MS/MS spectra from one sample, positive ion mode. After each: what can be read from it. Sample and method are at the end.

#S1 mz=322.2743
322.275:100[C20H36NO2+ (precursor)] 305.175:17 305.139:10 304.161:4 290.141:4 287.165:14 287.128:5 269.154:4 259.170:7 254.212:92[C15H28NO2+ loss of C5H8] 252.196:43[C15H26NO2+ loss of C5H10] 203.128:5 198.149:18[C11H20NO2+] 186.149:43[C10H20NO2+] 184.133:54[C10H18NO2+] 166.159:8[C11H20N+] 159.117:4[C12H15+] 152.107:5[C9H14NO+] 139.075:5[C8H11O2+] 130.086:43[C6H12NO2+] 127.076:5[C7H11O2+] 118.086:60[C5H12NO2+] 116.071:12[C5H10NO2+] 101.060:81[C5H9O2+] 98.060:9[C5H8NO+] 95.086:4[C7H11+] 84.081:7[C5H10N+] 84.045:5[C4H6NO+]
Interpretation: Ion C20H36NO2+, likely [M+H]+ of C20H35NO2; structure open. Confidence 0.88. Eluted at 462 s.

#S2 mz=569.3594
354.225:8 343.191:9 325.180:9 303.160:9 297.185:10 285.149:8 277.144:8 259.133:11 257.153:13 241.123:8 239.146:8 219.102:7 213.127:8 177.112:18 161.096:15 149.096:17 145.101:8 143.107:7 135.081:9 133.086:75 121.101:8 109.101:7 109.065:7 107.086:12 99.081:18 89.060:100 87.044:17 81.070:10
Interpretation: By mass alone: 149.096 C10H13O+, 145.101 C11H13+, 143.107 C8H15O2+, 135.081 C9H11O+, 133.086 C6H13O3+, 121.101 C9H13+, 109.101 C8H13+, 109.065 C7H9O+, 107.086 C8H11+, 99.081 C6H11O+, 89.060 C4H9O2+, 87.044 C4H7O2+, 81.070 C6H9+. Possible markers: 133.086 (polyethylene glycol unit), 89.060 (polyethylene glycol unit). Eluted at 463 s.

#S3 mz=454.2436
437.220:40 437.168:39 419.212:100 419.166:43 405.200:44 405.147:42 401.195:60 391.170:31 387.184:54 373.202:61[C22H29O5+ loss of CH7NO3] 369.170:31[C22H25O5+ loss of CH11NO3] 359.186:48[C21H27O5+ loss of C2H9NO3] 359.149:49[C20H23O6+ loss of C3H13NO2] 355.191:37[C22H27O4+ loss of CH9NO4] 341.175:53[C21H25O4+] 327.160:36[C20H23O4+] 313.180:39[C20H25O3+] 299.128:31 145.101:36[C11H13+] 133.101:42[C10H13+] 121.101:33[C9H13+] 119.086:31[C9H11+] 109.065:41[C7H9O+] 107.086:39[C8H11+] 105.070:32[C8H9+] 99.044:99[C5H7O2+] 93.070:31[C7H9+] 83.049:33[C5H7O+]
Interpretation: Ion C23H36NO8+, likely [M+NH4]+ of C23H32O8; structure open. Confidence 0.97. Eluted at 465 s.

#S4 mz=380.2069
363.182:100 363.143:17 345.207:17 345.170:98[C20H25O5+ loss of H2O + NH3] 331.155:24 327.160:35[C20H23O4+ loss of 2 H2O + NH3] 317.175:56[C19H25O4+ loss of CH5NO2] 317.140:11[C18H21O5+ loss of C2H9NO] 313.145:17[C19H21O4+ loss of CH9NO2] 303.161:19 299.165:43[C19H23O3+ loss of CH7NO3] 285.150:32[C18H21O3+ loss of C2H9NO3] 281.155:13[C19H21O2+ loss of CH9NO4] 271.171:21[C18H23O2+] 271.134:11[C17H19O3+] 267.139:15[C18H19O2+] 257.154:22[C17H21O2+] 253.159:11[C18H21O+] 243.139:15[C16H19O2+] 239.144:16[C17H19O+] 171.117:11[C13H15+] 157.101:11[C12H13+] 133.101:11[C10H13+] 123.081:11[C8H11O+] 119.086:12[C9H11+] 101.060:14[C5H9O2+] 97.065:12[C6H9O+] 95.086:11[C7H11+]
Interpretation: Ion C20H30NO6+, likely [M+NH4]+ of C20H26O6; structure open. Confidence 0.97. Eluted at 468 s.

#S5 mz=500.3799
483.353:8[C24H51O9+ loss of NH3] 309.227:3 291.217:4 251.186:4 233.175:15[C12H25O4+] 175.133:46[C9H19O3+] 133.101:2 133.086:2 123.080:3 117.091:100[C6H13O2+] 115.075:11[C6H11O2+] 109.065:2 101.096:3 99.081:4[C6H11O+] 99.044:3 97.065:3 89.060:3
Interpretation: Likely PPG (8), CC(O)COC(C)COC(C)COC(C)COC(C)COC(C)COC(C)COC(C)CO (C24H50O9, [M+NH4]+). Confidence 0.75. Eluted at 470 s.
Structure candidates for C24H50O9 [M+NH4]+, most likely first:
PPG (8), CC(O)COC(C)COC(C)COC(C)COC(C)COC(C)COC(C)COC(C)CO (75%)
OCCCOCCCOCCCOCCCOCCCOCCCOCCCOCCCO (5%)
CC(O)COC(C)COC(C)COC(C)COCC(C)OCC(C)OCC(C)OCC(C)O (4%)
other (16%)

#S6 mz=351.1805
351.181:100[C19H27O6+ (precursor)] 334.173:47 333.206:88 333.170:96[C19H25O5+ loss of H2O] 315.196:59 315.159:61[C19H23O4+ loss of 2 H2O] 301.144:47[C18H21O4+ loss of CH6O2] 287.165:67[C18H23O3+ loss of CH2O2 + H2O] 283.169:51 273.149:65[C17H21O3+ loss of C2H6O3] 259.170:47[C17H23O2+ loss of C2H4O4] 259.133:45[C16H19O3+ loss of C3H8O3] 255.138:50[C17H19O2+ loss of C2H8O4] 245.154:48[C16H21O2+] 185.133:46[C14H17+] 175.112:46[C12H15O+] 171.117:47[C13H15+] 159.117:47[C12H15+] 157.101:48[C12H13+] 145.101:59[C11H13+] 135.081:48[C9H11O+] 123.081:73[C8H11O+] 121.101:51[C9H13+] 119.086:58[C9H11+] 109.065:56[C7H9O+] 107.086:68[C8H11+] 105.070:46[C8H9+] 95.086:53[C7H11+]
Interpretation: Ion C19H27O6+, likely [M+H]+ of C19H26O6; structure open. Confidence 0.83. Eluted at 471 s.

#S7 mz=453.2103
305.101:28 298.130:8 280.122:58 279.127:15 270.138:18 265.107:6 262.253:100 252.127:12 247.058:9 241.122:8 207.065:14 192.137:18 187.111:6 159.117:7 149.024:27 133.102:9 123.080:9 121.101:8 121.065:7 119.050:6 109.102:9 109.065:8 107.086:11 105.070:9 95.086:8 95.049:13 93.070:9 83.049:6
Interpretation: Best ion formula, uncertain: C21H34NaO9+. Another ion of the same compound would help confirm this. Some main peaks are unassigned, so the spectrum may be mixed. Eluted at 474 s.

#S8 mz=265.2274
247.169:4 247.134:7 229.122:3 219.138:4 205.122:5 205.086:3 201.128:3 192.138:100[C12H18NO+ loss of C4H11N] 191.107:2 187.112:2 163.113:2 163.076:2 161.097:2 159.117:4 159.081:2 149.023:3 145.101:2 131.086:2 121.101:3 121.065:2 119.086:4[C9H11+] 119.049:29[C8H7O+] 109.101:3 109.065:3 107.085:3 105.070:3 100.076:3 95.085:4
Interpretation: Best ion formula, uncertain: C16H29N2O+. This spectrum alone may not be enough to confirm it. Confidence 0.67. Eluted at 474 s.

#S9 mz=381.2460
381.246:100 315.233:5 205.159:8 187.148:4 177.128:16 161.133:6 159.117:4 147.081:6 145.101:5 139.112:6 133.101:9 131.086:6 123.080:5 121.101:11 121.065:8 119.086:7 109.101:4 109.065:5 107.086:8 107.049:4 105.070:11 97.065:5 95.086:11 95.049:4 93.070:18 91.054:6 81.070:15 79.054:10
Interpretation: Tentative formulas, best first: C22H37O3S+, score 0.56. Assuming C22H37O3S+: fragment formulas: 315.233 C21H31O2+, 205.159 C14H21O+, 187.148 C14H19+, 177.128 C12H17O+, 161.133 C12H17+, 159.117 C12H15+, 147.081 C10H11O+, 145.101 C11H13+, 139.112 C9H15O+, 133.101 C10H13+, 131.086 C10H11+, 123.080 C8H11O+, 121.101 C9H13+, 121.065 C8H9O+, 119.086 C9H11+, 109.101 C8H13+, 109.065 C7H9O+, 107.086 C8H11+, 107.049 C7H7O+, 105.070 C8H9+, 97.065 C6H9O+, 95.086 C7H11+, 95.049 C6H7O+, 93.070 C7H9+, 91.054 C7H7+, 81.070 C6H9+, 79.054 C6H7+. Eluted at 477 s.

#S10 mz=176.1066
176.106:100[C11H14NO+ (precursor)] 158.059:7 154.824:8 148.112:7[C10H14N+ loss of CO] 148.075:8[C9H10NO+ loss of C2H4] 134.060:9[C8H8NO+ loss of C3H6] 132.129:23 130.123:28 130.064:9[C9H8N+ loss of C2H6O] 122.060:46[C7H8NO+ loss of C4H6] 120.089:15 120.081:13[C8H10N+ loss of C3H4O] 106.065:18[C7H8N+ loss of C4H6O] 105.034:24[C7H5O+ loss of C4H9N]
Interpretation: Best ion formula, uncertain: C11H14NO+. A better scan would help confirm this. Confidence 0.88. Eluted at 479 s.

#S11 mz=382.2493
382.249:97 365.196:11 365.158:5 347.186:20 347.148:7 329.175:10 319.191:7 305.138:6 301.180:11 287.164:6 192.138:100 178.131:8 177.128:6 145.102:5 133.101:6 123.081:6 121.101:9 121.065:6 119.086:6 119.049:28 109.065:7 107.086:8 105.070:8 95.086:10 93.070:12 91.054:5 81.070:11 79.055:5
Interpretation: By mass alone: 145.102 C11H13+, 133.101 C10H13+, 123.081 C8H11O+, 121.101 C9H13+, 121.065 C8H9O+, 119.086 C9H11+, 109.065 C7H9O+, 107.086 C8H11+, 105.070 C8H9+, 95.086 C7H11+, 93.070 C7H9+, 91.054 C7H7+, 81.070 C6H9+, 79.055 C6H7+. Tentative formulas, best first: C23H32N3O2+, score 0.37. Eluted at 479 s.

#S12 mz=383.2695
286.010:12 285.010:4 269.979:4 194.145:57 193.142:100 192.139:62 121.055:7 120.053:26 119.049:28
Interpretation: Ion formula C24H35N2O2+; adduct and structure open. Some main peaks are unassigned, so the spectrum may be mixed. Eluted at 482 s.

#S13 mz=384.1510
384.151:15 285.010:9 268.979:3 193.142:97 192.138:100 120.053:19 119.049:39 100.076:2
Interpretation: Likely siloxane background ion. A better scan would help confirm this. Confidence 0.93. Eluted at 484 s.

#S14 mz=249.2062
249.207:6[C13H29O4+ (precursor)] 231.138:10 231.102:6 203.143:6 203.107:5 189.128:7 189.091:8 175.133:9[C9H19O3+ loss of C4H10O] 175.112:5 175.076:6 173.154:27[C10H21O2+ loss of C3H8O2] 161.096:5 147.081:6 145.101:6 143.086:5 119.086:6[C9H11+] 117.091:100[C6H13O2+] 115.112:20[C7H15O+] 115.076:8[C6H11O2+] 109.065:5[C7H9O+] 107.086:7[C8H11+] 105.070:5[C8H9+] 101.096:24[C6H13O+] 99.081:9[C6H11O+] 97.065:5[C6H9O+] 95.049:5[C6H7O+] 93.070:5[C7H9+] 81.070:8[C6H9+]
Interpretation: Ion C13H29O4+, likely [M+H]+ of C13H28O4; structure open. Confidence 0.90. Eluted at 484 s.

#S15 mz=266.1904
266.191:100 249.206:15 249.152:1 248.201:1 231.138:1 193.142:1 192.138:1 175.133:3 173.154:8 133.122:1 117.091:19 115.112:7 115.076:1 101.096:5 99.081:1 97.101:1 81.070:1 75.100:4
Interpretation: By mass alone: 173.154 C10H21O2+, 117.091 C6H13O2+, 115.112 C7H15O+, 101.096 C6H13O+. Eluted at 486 s.

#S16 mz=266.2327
249.206:79[C13H29O4+ loss of NH3] 249.152:5 248.201:7 231.138:4 203.143:3 193.142:6 192.138:4 175.133:17 173.154:39[C10H21O2+ loss of C3H11NO2] 133.122:4[C7H17O2+] 119.086:4 117.091:100[C6H13O2+] 115.112:46[C7H15O+] 115.076:4 101.096:22[C6H13O+] 99.081:8[C6H11O+] 97.101:3 81.070:3 75.100:20
Interpretation: [M+NH4]+ of C13H28O4; a weak lead is Tri(propylene glycol) butyl ether, CCCCOCC(C)OCC(C)OCC(C)O or something close to it. Confidence 0.55. Eluted at 487 s.

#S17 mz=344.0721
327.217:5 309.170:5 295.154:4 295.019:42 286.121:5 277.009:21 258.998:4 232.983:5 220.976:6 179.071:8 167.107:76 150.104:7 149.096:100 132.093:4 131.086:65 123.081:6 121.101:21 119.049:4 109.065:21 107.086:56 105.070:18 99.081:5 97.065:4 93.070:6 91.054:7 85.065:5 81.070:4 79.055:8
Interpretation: By mass alone: 131.086 C10H11+, 123.081 C8H11O+, 121.101 C9H13+, 109.065 C7H9O+, 107.086 C8H11+, 105.070 C8H9+, 99.081 C6H11O+, 93.070 C7H9+, 91.054 C7H7+, 85.065 C5H9O+, 79.055 C6H7+. Tentative formulas, best first: C15H19ClNO4S+, score 0.10. Eluted at 488 s.

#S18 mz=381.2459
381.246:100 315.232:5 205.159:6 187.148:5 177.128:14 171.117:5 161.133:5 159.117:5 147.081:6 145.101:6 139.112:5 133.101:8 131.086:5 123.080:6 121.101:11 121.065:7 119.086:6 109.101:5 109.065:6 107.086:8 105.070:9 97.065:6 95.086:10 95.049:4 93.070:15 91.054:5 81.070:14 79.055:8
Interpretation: Tentative formulas, best first: C22H37O3S+, score 0.57. Assuming C22H37O3S+: fragment formulas: 315.232 C21H31O2+, 205.159 C14H21O+, 187.148 C14H19+, 177.128 C12H17O+, 171.117 C13H15+, 161.133 C12H17+, 159.117 C12H15+, 147.081 C10H11O+, 145.101 C11H13+, 139.112 C9H15O+, 133.101 C10H13+, 131.086 C10H11+, 123.080 C8H11O+, 121.101 C9H13+, 121.065 C8H9O+, 119.086 C9H11+, 109.101 C8H13+, 109.065 C7H9O+, 107.086 C8H11+, 105.070 C8H9+, 97.065 C6H9O+, 95.086 C7H11+, 95.049 C6H7O+, 93.070 C7H9+, 91.054 C7H7+, 81.070 C6H9+, 79.055 C6H7+. Eluted at 497 s.

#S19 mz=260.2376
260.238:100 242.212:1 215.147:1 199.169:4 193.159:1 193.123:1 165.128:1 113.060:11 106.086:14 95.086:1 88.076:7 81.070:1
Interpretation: Best ion formula, uncertain: C18H30N+. Another ion of the same compound would help confirm this. Eluted at 507 s.

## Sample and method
Source given for the study: environmental samples
Mass spectrometer: Q Exactive
Study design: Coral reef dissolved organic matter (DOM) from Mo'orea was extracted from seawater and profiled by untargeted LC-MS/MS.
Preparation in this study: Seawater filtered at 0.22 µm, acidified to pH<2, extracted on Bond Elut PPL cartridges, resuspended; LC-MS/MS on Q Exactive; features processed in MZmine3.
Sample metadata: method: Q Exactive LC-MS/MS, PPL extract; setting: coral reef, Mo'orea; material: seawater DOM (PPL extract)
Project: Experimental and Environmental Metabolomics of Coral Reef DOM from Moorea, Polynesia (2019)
